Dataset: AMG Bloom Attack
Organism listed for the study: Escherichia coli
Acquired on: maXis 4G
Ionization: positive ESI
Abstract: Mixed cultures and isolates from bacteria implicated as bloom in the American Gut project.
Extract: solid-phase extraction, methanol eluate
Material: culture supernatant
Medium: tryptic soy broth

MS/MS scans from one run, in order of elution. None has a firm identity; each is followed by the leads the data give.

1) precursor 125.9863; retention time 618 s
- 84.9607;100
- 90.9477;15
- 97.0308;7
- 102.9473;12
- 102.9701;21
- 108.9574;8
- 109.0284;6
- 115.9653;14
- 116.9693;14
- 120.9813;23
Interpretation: Reads as inorganic or metal-containing ion. (p = 0.80)

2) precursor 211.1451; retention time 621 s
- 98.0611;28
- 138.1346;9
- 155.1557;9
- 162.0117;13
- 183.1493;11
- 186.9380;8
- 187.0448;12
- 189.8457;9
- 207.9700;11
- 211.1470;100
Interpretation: Losses from the precursor: CO to 183.1493. Fragments with one fitting formula: 98.0611 C5H8NO+.

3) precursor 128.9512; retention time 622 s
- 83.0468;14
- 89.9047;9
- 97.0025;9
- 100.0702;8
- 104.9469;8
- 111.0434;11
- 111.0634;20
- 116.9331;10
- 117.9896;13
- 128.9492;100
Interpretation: Best ion formula, uncertain: C2H3Cl2O2+. A better scan would help confirm this.

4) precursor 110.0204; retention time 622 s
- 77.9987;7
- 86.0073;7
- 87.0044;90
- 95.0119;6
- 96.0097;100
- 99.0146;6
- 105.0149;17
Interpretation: Reads as magnesium adduct ion (MgC2H7O2Na+). A better scan would help confirm this. (p = 0.80)

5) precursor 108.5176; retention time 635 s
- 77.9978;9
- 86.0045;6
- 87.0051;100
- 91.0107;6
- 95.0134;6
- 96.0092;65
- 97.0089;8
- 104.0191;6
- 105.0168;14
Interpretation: Unknown.

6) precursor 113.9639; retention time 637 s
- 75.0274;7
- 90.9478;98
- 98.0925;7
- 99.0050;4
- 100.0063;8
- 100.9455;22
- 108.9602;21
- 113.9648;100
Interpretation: Reads as iron adduct ion (FeC2H4NO+). (p = 0.96)

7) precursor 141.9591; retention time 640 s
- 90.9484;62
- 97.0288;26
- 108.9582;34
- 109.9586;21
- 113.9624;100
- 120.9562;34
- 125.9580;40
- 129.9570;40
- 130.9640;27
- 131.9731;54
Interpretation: Reads as inorganic or metal-containing ion. A better scan would help confirm this. (p = 0.78)

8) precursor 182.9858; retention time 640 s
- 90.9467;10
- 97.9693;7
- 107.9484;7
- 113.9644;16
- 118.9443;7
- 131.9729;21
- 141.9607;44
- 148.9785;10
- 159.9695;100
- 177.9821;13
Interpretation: Reads as inorganic or metal-containing ion. (p = 0.80)

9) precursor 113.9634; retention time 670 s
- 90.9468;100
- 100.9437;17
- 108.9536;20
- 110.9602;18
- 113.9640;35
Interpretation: Reads as iron adduct ion (FeC2H4NO+). A better scan would help confirm this. (p = 0.95)

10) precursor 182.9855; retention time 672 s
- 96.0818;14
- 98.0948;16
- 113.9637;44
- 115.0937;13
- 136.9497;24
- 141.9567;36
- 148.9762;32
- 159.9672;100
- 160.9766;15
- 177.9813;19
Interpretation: Best ion formula, uncertain: C9H4NaOS+. A better scan would help confirm this. Much of the strong signal is not assigned to this ion.

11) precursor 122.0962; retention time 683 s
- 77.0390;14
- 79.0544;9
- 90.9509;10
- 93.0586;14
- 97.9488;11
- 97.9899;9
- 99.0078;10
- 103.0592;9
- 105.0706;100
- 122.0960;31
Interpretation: Tentatively Phenylethylamine, CC(N)c1ccccc1 (C8H11N, [M+H]+). (p = 0.52).
Chance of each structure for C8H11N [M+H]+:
  Phenylethylamine, CC(N)c1ccccc1, p=52%
  Phenethylamine, NCCc1ccccc1, p=4%
  2,5-Xylidine, Cc1ccc(C)c(N)c1, p=4%
  something else, p=40%
Fragment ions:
  122.0960 precursor
  105.0706 C8H9+ loss of NH3
  79.0544 C6H7+ loss of C2H5N
  77.0390 C6H5+ loss of C2H7N

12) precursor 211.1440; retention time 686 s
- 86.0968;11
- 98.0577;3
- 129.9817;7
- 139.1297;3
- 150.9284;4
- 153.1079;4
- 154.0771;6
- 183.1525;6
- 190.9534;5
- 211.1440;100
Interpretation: Best ion formula, uncertain: C11H19N2O2+.

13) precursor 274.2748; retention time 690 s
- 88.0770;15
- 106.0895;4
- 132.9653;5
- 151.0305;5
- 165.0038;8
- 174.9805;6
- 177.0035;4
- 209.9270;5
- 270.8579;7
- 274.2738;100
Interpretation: Best ion formula, uncertain: C16H36NO2+.

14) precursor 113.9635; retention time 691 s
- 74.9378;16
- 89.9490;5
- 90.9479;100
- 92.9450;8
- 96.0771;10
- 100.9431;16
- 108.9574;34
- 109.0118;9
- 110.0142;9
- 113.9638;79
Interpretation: Reads as inorganic or metal-containing ion. (p = 0.80)

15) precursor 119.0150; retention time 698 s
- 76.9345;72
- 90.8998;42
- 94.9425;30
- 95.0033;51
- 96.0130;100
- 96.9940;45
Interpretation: Reads as inorganic or metal-containing ion. A better scan would help confirm this. (p = 0.76)

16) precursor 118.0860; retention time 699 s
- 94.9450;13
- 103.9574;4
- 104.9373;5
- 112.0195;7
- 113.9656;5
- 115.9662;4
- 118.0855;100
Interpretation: Best ion formula, uncertain: C5H12NO2+.

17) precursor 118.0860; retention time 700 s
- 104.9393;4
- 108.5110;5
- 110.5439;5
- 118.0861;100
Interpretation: Ion formula C5H12NO2+; adduct and structure open. A better scan would help confirm this.

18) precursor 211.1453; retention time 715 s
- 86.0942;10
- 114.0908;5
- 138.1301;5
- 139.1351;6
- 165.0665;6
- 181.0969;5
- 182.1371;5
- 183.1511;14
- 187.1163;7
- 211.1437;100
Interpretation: Ion C11H19N2O2+, likely [M+H]+ of C11H18N2O2; structure open.

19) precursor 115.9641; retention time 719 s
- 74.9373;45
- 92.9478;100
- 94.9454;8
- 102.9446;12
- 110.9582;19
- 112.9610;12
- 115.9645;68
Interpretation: Reads as inorganic or metal-containing ion. (p = 0.80)

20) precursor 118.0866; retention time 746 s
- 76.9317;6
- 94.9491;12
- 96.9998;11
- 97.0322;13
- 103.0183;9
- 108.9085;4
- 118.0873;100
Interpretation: Best ion formula, uncertain: C5H12NO2+.

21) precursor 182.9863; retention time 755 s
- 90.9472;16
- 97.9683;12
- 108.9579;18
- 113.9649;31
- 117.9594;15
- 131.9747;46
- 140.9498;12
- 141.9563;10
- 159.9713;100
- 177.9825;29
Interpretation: Reads as inorganic or metal-containing ion. A better scan would help confirm this. (p = 0.78)

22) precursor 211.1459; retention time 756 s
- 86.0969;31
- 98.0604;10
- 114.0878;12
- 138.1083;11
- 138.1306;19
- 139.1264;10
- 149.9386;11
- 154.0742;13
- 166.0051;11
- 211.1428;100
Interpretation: Ion formula C11H19N2O2+; adduct and structure open. A better scan would help confirm this.

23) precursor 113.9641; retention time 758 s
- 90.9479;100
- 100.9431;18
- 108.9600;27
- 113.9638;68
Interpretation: Reads as iron adduct ion (FeC2H4NO+). (p = 0.96)

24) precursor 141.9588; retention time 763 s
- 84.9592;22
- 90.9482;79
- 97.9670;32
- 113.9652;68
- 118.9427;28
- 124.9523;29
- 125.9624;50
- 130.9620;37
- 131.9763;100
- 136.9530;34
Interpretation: Reads as inorganic or metal-containing ion. (p = 0.80)

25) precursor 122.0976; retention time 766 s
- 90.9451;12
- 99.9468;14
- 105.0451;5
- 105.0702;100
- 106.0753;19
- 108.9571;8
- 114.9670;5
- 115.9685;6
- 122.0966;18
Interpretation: Ion formula C8H12N+; adduct and structure open. Likely class: Benzene and substituted derivatives. A better scan would help confirm this. (p = 0.96).
Fragment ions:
  122.0966 precursor
  105.0702 C8H9+ loss of NH3

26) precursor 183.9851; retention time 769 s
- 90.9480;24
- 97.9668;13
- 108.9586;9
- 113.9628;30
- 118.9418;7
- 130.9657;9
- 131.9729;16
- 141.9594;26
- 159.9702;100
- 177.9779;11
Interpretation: Reads as inorganic or metal-containing ion. (p = 0.80)

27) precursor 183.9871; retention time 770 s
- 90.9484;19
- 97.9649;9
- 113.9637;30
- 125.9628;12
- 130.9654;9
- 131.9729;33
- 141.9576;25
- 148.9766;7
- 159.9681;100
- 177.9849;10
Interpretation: Reads as inorganic or metal-containing ion. (p = 0.80)

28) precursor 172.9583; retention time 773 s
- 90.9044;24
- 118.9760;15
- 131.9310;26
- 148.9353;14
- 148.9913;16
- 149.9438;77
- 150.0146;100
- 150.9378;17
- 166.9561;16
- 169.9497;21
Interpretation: Reads as inorganic or metal-containing ion. A better scan would help confirm this. (p = 0.77)
